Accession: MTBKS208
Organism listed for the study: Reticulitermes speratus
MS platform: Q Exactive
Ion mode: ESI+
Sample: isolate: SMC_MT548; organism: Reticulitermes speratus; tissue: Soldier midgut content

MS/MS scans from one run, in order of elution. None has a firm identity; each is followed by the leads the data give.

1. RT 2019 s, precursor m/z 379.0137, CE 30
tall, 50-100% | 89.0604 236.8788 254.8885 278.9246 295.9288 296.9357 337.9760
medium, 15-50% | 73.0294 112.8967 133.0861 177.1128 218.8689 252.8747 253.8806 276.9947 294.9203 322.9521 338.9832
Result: Likely inorganic or metal-containing ion. Estimated probability 0.80.

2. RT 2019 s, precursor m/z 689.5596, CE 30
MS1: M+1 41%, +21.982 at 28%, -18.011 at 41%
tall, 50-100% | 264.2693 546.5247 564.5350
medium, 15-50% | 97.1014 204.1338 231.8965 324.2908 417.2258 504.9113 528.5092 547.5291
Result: A weak lead: PE-Cer 36:1;O2, C38H77N2O6P, [M+H]+. Estimated probability 0.62.
Assigned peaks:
  97.1014 C7H13+
  264.2693 C18H34N+
  324.2908 C20H38NO2+
  546.5247 C36H68NO2+
  564.5350 C36H70NO3+

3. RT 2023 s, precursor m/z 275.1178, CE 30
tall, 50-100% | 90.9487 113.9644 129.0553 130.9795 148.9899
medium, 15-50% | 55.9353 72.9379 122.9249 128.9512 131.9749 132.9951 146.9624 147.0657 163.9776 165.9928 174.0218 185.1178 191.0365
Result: Likely iron adduct ion: FeC11H25NO3+. Estimated probability 0.91.

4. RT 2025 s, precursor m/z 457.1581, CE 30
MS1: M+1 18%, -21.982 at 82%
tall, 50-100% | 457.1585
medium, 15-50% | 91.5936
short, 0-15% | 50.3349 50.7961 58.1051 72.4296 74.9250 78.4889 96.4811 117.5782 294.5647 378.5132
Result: The ion is C21H26N2NaO8+. Another ion of the same compound would help confirm this.

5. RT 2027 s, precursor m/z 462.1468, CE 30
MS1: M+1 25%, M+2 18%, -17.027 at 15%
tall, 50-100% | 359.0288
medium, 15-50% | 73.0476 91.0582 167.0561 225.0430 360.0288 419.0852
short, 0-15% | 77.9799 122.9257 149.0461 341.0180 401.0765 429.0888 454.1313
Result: Likely siloxane background ion. Estimated probability 0.95.

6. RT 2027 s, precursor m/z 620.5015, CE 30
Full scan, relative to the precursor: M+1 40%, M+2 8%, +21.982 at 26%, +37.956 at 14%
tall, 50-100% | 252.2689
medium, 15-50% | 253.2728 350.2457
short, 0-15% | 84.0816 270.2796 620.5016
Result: Likely the lipid CerP 34:0;O2 (C34H70NO6P, [M+H]+). Estimated probability 0.82.
Assigned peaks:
  84.0816 C5H10N+
  252.2689 C17H34N+
  270.2796 C17H36NO+
  350.2457 C17H37NO4P+
  620.5016 C34H71NO6P+ precursor

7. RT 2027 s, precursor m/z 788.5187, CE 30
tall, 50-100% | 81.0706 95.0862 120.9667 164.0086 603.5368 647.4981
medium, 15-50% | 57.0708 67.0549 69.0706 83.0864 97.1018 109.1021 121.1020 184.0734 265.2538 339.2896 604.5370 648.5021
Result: Tentative composition C43H76NNaO8P+. Another ion of the same compound would help confirm this. Estimated probability 0.72. The spectrum may be mixed.
Assigned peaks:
  57.0708 C4H9+
  67.0549 C5H7+
  69.0706 C5H9+
  81.0706 C6H9+
  83.0864 C6H11+
  95.0862 C7H11+
  97.1018 C7H13+
  109.1021 C8H13+
  121.1020 C9H13+
  164.0086 C2H8NNaO4P+
  265.2538 C18H33O+
  339.2896 C21H39O3+
  603.5368 C39H71O4+

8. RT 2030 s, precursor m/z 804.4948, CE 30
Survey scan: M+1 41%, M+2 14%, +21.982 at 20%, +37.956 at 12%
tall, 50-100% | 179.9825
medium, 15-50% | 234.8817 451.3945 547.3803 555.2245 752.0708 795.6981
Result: Likely the lipid PE 38:5 (C43H76NO8P, [M+K]+). Another ion of the same compound would help confirm this. Estimated probability 0.87.
Assigned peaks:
  179.9825 C2H8KNO4P+
  451.3945 C32H51O+

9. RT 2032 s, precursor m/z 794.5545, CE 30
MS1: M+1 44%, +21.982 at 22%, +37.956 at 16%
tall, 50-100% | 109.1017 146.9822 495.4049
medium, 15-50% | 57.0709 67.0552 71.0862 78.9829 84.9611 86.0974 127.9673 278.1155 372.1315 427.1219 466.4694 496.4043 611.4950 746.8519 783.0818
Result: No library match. Formula: undetermined.

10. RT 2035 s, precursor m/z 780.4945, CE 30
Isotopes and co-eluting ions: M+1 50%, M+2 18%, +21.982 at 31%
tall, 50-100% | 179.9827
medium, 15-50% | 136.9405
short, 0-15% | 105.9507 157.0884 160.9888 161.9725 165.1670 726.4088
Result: Likely the lipid PE 36:3 (C41H76NO8P, [M+K]+). Another ion of the same compound would help confirm this. Estimated probability 0.79.
Assigned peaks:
  161.9725 C2H6KNO3P+
  179.9827 C2H8KNO4P+

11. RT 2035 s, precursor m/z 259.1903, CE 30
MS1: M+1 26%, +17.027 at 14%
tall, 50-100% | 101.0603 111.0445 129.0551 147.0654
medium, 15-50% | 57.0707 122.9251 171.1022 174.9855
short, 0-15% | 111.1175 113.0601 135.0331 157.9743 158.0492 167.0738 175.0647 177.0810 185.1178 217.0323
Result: [M+H]+ of C14H26O4; best candidate, uncertain: dibutyladipate, CCCCOC(=O)CCCCC(=O)OCCCC. Class: Fatty Acyls. Estimated probability 0.54.
Assigned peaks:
  57.0707 C4H9+
  101.0603 C5H9O2+
  111.0445 C6H7O2+
  111.1175 C8H15+
  113.0601 C6H9O2+
  129.0551 C6H9O3+
  147.0654 C6H11O4+
  171.1022 C9H15O3+ (loss of C5H12O)
  185.1178 C10H17O3+ (loss of C4H10O)
Ranked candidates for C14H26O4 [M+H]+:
  dibutyladipate, CCCCOC(=O)CCCCC(=O)OCCCC: 54%
  Diisobutyl adipate, CC(C)COC(=O)CCCCC(=O)OCC(C)C: 19%
  something else: 27%

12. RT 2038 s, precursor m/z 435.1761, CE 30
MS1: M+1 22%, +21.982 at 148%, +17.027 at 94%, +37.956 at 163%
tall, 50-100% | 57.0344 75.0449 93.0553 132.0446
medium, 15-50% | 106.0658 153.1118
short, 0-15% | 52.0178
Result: Tentative composition C21H27N2O8+. Estimated probability 0.63.
Assigned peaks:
  52.0178 C3H2N+
  57.0344 C3H5O+
  75.0449 C3H7O2+
  93.0553 C3H9O3+
  106.0658 C7H8N+
  132.0446 C8H6NO+
Ranked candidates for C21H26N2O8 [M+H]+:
  O=C(Nc1ccc(Cc2ccc(NC(=O)OCC(O)CO)cc2)cc1)OCC(O)CO (in silico): 18%
  something else: 82%

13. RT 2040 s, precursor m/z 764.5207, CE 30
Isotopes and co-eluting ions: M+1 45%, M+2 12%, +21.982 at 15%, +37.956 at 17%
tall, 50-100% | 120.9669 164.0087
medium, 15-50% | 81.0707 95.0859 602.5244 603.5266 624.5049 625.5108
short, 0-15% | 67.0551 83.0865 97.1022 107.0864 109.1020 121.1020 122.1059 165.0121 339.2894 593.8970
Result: The ion is C41H76NNaO8P+. Class: Glycerophospholipids. Estimated probability 0.95.
Assigned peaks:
  67.0551 C5H7+
  81.0707 C6H9+
  83.0865 C6H11+
  95.0859 C7H11+
  97.1022 C7H13+
  107.0864 C8H11+
  109.1020 C8H13+
  121.1020 C9H13+
  164.0087 C2H8NNaO4P+
  339.2894 C21H39O3+

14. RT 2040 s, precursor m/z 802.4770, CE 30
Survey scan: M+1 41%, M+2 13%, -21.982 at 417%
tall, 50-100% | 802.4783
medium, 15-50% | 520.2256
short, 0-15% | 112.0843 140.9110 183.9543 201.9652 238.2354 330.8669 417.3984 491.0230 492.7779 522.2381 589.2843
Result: The ion is C41H75KNNaO8P+. Another ion of the same compound would help confirm this.

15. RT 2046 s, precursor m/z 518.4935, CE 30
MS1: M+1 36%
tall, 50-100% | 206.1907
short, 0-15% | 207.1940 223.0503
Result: Tentative composition C34H64NO2+. Class: Fatty Acyls. Estimated probability 0.61.
Assigned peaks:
  206.1907 C14H24N+

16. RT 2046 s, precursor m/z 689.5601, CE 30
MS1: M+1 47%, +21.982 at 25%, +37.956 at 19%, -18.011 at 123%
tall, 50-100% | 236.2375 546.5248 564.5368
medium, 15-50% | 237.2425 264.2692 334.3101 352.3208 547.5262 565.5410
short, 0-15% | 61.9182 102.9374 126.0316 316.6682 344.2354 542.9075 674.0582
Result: Tentative composition C38H78N2O6P+. Estimated probability 0.57.
Assigned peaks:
  126.0316 C2H9NO3P+
  236.2375 C16H30N+
  264.2692 C18H34N+
  344.2354 C18H35NO3P+
  546.5248 C36H68NO2+
  564.5368 C36H70NO3+

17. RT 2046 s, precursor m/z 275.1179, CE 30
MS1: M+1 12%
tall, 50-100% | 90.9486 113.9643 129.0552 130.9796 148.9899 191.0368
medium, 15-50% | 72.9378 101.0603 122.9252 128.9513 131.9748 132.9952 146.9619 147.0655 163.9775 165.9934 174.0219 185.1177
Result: Likely iron adduct ion: FeC11H25NO3+. Estimated probability 0.91.

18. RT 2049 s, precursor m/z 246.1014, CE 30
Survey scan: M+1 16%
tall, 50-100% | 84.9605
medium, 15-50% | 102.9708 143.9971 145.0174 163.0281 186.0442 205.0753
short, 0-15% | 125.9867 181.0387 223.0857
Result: Likely calcium adduct ion: CaC9H20NO4+. Estimated probability 0.85.

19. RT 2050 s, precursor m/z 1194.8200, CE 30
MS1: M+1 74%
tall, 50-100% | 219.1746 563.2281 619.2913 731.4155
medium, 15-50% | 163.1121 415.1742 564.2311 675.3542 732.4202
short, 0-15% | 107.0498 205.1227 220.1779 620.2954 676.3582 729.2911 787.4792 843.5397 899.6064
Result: Tentative composition C73H112NO12+.

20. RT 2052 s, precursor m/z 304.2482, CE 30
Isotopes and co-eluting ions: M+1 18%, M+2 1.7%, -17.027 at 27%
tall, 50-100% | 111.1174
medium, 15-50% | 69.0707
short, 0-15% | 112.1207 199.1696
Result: Likely 2,2,4-Trimethyl-1,3-pentadienol diisobutyrate, CC(C)C(=O)OCC(C)(C)C(OC(=O)C(C)C)C(C)C (C16H30O4, [M+NH4]+). Class: Carboxylic acids and derivatives. Estimated probability 0.87.
Assigned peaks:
  69.0707 C5H9+
  111.1174 C8H15+
  199.1696 C12H23O2+
Ranked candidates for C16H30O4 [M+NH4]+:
  2,2,4-Trimethyl-1,3-pentadienol diisobutyrate, CC(C)C(=O)OCC(C)(C)C(OC(=O)C(C)C)C(C)C: 87%
  (3-butanoyloxy-2,2,4-trimethylpentyl) butanoate, CCCC(=O)OCC(C)(C)C(OC(=O)CCC)C(C)C: 4%
  something else: 9%

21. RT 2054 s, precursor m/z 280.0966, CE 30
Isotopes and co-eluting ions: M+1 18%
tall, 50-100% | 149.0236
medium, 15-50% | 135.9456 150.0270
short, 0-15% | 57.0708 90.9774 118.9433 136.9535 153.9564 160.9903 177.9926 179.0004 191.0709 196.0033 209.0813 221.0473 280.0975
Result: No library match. Formula candidates: C17H14NO3+ 0.38.

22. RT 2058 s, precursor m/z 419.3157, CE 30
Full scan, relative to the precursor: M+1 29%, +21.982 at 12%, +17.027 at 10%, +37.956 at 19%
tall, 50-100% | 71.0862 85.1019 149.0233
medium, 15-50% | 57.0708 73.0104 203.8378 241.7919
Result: C26H43O4+; most likely C26H42O4 as [M+H]+. No structure assigned. Class: Benzene and substituted derivatives. Estimated probability 0.96.
Assigned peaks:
  57.0708 C4H9+
  71.0862 C5H11+
  85.1019 C6H13+
  149.0233 C8H5O3+
Ranked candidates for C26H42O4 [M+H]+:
  Diisononyl phthalate, CC(C)CCCCCCOC(=O)c1ccccc1C(=O)OCCCCCCC(C)C: 30%
  Bis(3,5,5-trimethylhexyl) phthalate, CC(CCOC(=O)c1ccccc1C(=O)OCCC(C)CC(C)(C)C)CC(C)(C)C: 5%
  bis(2,4-dimethylheptyl) benzene-1,2-dicarboxylate, CCCC(C)CC(C)COC(=O)c1ccccc1C(=O)OCC(C)CC(C)CCC: 3%
  something else: 62%

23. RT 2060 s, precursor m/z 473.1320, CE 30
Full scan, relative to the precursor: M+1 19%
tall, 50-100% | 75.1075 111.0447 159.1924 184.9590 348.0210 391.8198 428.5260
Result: The ion is C21H26KN2O8+. Another ion of the same compound would help confirm this. Much of the strong signal is not assigned to this ion.

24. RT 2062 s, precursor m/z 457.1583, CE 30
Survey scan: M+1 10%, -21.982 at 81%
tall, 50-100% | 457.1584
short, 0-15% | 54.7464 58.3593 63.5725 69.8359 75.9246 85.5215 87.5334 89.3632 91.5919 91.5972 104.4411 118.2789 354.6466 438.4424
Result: The ion is C21H26N2NaO8+. Another ion of the same compound would help confirm this.

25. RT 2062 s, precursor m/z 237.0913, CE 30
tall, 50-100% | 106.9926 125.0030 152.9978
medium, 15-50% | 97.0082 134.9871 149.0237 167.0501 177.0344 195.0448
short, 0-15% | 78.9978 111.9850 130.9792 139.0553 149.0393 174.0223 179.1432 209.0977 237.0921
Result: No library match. Formula: undetermined. The spectrum may be mixed.
